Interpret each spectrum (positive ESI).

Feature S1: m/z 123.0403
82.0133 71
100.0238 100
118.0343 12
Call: Probably not a sample metabolite as such: magnesium adduct ion, MgC4H7N2O+. It comes off at 85 s.

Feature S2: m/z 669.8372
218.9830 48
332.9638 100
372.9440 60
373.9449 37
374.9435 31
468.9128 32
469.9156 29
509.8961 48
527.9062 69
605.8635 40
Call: Reads as inorganic or metal-containing ion. It comes off at 85 s.

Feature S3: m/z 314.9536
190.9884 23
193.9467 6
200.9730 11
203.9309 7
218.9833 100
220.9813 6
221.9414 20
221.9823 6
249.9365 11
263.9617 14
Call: Reads as inorganic or metal-containing ion. It comes off at 85 s.

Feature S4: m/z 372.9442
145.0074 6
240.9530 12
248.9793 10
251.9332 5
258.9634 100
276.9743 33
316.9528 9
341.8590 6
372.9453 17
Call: Reads as inorganic or metal-containing ion. It comes off at 86 s.

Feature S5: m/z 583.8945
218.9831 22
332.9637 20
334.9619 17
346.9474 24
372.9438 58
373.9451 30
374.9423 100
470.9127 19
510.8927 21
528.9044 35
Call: Reads as inorganic or metal-containing ion. It comes off at 86 s.

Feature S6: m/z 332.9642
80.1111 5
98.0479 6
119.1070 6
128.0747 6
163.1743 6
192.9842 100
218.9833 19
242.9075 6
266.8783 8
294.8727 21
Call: Reads as inorganic or metal-containing ion. It comes off at 86 s.

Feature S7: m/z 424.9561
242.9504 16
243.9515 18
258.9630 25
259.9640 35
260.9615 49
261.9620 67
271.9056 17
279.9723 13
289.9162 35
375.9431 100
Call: Reads as inorganic or metal-containing ion. It comes off at 86 s.

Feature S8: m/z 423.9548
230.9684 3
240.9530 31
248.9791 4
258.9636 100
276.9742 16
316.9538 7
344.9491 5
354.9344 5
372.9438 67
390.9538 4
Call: Reads as inorganic or metal-containing ion. It comes off at 86 s.

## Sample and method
Organism: Sorghum bicolor
Mass spectrometer: Orbitrap Fusion
Run details: material: root; method: HSS T3 reversed-phase LC, positive ESI, Orbitrap Fusion; strain: accession PI56
Title: Sorghum Root Metabolomics
Keywords: Sorghum, root, plant
